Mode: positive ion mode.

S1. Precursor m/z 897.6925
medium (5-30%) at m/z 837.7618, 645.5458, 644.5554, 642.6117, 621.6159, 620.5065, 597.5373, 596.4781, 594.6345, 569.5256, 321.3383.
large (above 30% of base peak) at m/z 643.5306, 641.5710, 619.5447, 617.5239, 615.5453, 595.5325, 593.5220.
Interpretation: C57H94NaO6+; most likely C57H94O6 as [M+Na]+. No structure assigned. Likely class: Glycerolipids. A better scan would help confirm this. Confidence 0.82. RT = 26.3 min.
Peak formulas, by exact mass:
- 569.5256 C37H70NaO2+
- 615.5453 C42H72NaO+
- 617.5239 C41H70NaO2+
- 619.5447 C43H71O2+
- 621.6159 C41H81O3+
- 641.5710 C39H77O6+
- 643.5306 C41H71O5+
- 645.5458 C41H73O5+

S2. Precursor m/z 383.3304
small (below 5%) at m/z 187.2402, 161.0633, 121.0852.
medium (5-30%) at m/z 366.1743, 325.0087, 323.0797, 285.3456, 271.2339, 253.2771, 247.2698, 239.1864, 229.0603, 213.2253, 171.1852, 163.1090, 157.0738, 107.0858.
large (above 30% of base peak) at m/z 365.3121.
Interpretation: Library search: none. No confident formula. Low-mass fragments fit 171.1852 C10H23N2+, 107.0858 C8H11+. RT = 13.0 min

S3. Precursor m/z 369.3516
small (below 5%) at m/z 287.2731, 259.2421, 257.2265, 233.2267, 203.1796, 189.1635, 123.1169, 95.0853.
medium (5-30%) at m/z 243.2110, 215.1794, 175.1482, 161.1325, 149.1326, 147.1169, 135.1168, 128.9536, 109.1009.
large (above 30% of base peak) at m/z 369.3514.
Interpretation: Tentatively Cholesterol, CC(C)CCCC(C)C1CCC2C3CC=C4CC(O)CCC4(C)C3CCC12C (C27H46O, [M+H-H2O]+). Confidence 0.60. RT = 10.7 min.
Possible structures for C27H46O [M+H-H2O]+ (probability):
- Cholesterol, CC(C)CCCC(C)C1CCC2C3CC=C4CC(O)CCC4(C)C3CCC12C: 0.60
- not listed: 0.40
Peak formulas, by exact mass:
- 95.0853 C7H11+
- 109.1009 C8H13+
- 123.1169 C9H15+
- 135.1168 C10H15+
- 147.1169 C11H15+
- 149.1326 C11H17+
- 161.1325 C12H17+
- 175.1482 C13H19+ loss of C14H26
- 189.1635 C14H21+ loss of C13H24
- 203.1796 C15H23+ loss of C12H22
- 215.1794 C16H23+ loss of C11H22
- 233.2267 C17H29+ loss of C10H16
- 243.2110 C18H27+ loss of C9H18
- 257.2265 C19H29+ loss of C8H16
- 259.2421 C19H31+ loss of C8H14
- 287.2731 C21H35+ loss of C6H10
- 369.3514 C27H45+ (precursor)

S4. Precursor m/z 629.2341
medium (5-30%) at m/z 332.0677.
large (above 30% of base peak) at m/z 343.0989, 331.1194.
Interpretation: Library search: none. No confident formula. RT = 3.0 min

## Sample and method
Instrument: LTQ Velos ETD
Study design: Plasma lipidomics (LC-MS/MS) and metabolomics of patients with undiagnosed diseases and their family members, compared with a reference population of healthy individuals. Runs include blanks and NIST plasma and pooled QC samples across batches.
Run type: pooled QC
Method: LC-MS/MS lipidomics, positive mode
Title: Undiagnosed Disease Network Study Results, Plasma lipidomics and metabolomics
